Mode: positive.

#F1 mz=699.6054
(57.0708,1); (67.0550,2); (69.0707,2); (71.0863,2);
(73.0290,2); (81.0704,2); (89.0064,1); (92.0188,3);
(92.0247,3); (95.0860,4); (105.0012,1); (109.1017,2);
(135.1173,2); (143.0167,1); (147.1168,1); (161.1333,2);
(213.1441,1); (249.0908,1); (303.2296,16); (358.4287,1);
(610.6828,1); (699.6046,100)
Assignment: Composition C47H80NaO2+; not identified further. Another ion of the same compound would help confirm this. RT 1161 s.

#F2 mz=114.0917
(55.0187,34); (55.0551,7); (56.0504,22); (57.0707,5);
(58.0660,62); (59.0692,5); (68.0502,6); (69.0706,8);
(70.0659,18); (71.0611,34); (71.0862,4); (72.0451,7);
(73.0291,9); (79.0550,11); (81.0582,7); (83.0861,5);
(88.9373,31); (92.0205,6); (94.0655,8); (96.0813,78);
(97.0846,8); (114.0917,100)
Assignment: Likely formula C6H11NO ([M+H]+, ion C6H12NO+). RT 1189 s.
Assigned peaks: 55.0187 C3H3O+ loss of C3H9N | 55.0551 C4H7+ loss of C2H5NO | 56.0504 C3H6N+ loss of C3H6O | 57.0707 C4H9+ loss of C2H3NO | 58.0660 C3H8N+ loss of C3H4O | 68.0502 C4H6N+ loss of C2H6O | 69.0706 C5H9+ loss of CH3NO | 70.0659 C4H8N+ loss of C2H4O | 71.0862 C5H11+ loss of HNCO | 72.0451 C3H6NO+ loss of C3H6 | 79.0550 C6H7+ loss of H2O + NH3 | 96.0813 C6H10N+ loss of H2O | 114.0917 C6H12NO+ precursor

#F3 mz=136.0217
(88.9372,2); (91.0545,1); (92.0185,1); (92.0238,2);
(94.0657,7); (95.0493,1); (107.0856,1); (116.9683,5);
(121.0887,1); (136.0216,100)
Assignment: Tentative composition C7H6NS+. This spectrum alone may not be enough to confirm it. RT 1296 s.

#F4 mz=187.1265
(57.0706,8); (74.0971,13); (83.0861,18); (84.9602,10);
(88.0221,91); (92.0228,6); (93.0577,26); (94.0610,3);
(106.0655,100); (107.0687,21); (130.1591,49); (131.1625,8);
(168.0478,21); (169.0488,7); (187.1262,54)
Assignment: Tentative composition C9H19N2S+. RT 1310 s.

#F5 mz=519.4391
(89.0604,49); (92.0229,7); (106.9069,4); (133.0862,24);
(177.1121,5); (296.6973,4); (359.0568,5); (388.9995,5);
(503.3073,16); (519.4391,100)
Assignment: Likely formula C31H60O4 ([M+Na]+, ion C31H60NaO4+). Another ion of the same compound would help confirm this. RT 1311 s.

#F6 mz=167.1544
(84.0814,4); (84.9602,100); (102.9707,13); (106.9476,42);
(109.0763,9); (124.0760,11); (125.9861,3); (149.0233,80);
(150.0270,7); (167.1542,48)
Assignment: Tentative composition C10H19N2+. This spectrum alone may not be enough to confirm it. Much of the strong signal is not assigned to this ion. RT 1317 s.

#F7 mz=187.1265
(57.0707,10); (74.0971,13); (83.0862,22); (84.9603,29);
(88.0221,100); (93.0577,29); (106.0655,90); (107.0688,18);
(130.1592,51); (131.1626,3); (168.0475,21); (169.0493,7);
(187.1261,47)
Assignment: Tentatively 3-cyclohexyl-1,1-dimethylthiourea, CN(C)C(=S)NC1CCCCC1 or a related isomer (C9H18N2S, [M+H]+). RT 1352 s.

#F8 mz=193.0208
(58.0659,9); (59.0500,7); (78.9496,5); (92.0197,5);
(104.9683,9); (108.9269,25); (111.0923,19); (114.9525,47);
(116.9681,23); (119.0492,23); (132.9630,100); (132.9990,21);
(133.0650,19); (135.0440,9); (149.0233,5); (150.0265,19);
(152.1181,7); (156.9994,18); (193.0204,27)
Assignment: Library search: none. Formula: undetermined. Neutral losses: 2 H2O to 156.9994, C2H4O2 to 132.9990. By mass alone: 119.0492 C8H7O+. RT 1399 s.

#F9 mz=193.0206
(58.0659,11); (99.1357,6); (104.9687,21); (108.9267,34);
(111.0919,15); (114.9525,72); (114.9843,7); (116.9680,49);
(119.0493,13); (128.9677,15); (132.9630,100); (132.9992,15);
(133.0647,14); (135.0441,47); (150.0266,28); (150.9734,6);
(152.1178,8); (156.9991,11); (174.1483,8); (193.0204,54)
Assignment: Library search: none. Formula: undetermined. Neutral losses: 2 H2O to 156.9991, C2H4O2 to 132.9992. By mass alone: 119.0493 C8H7O+. RT 1449 s.

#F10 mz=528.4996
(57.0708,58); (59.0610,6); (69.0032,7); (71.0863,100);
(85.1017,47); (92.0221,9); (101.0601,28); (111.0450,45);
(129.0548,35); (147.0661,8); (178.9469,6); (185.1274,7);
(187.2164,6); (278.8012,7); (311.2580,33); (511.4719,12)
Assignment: Likely formula C32H62O4 ([M+NH4]+, ion C32H66NO4+). RT 1486 s.
Structure candidates for C32H62O4 [M+NH4]+, most likely first: bis(11-methyldodecyl) hexanedioate, CC(C)CCCCCCCCCCOC(=O)CCCCC(=O)OCCCCCCCCCCC(C)C, p=0.16 | ditridecyl hexanedioate, CCCCCCCCCCCCCOC(=O)CCCCC(=O)OCCCCCCCCCCCCC, p=0.12 | not listed, p=0.72
Assigned peaks: 57.0708 C4H9+ | 71.0863 C5H11+ | 85.1017 C6H13+ | 101.0601 C5H9O2+ | 111.0450 C6H7O2+ | 129.0548 C6H9O3+ | 147.0661 C6H11O4+

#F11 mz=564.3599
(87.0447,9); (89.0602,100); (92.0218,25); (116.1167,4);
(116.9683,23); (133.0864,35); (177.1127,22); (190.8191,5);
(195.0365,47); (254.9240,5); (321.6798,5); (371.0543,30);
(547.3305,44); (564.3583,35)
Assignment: [M+NH4]+ of C24H50O13; best candidate, uncertain: dodecaethylene glycol, OCCOCCOCCOCCOCCOCCOCCOCCOCCOCCOCCOCCO. RT 1500 s.

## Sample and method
Source: Homo sapiens
Instrument: Q-Exactive MS
Study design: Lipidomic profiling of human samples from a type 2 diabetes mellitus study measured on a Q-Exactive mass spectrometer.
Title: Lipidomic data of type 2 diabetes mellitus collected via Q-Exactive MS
Keywords: metabolomics
MassIVE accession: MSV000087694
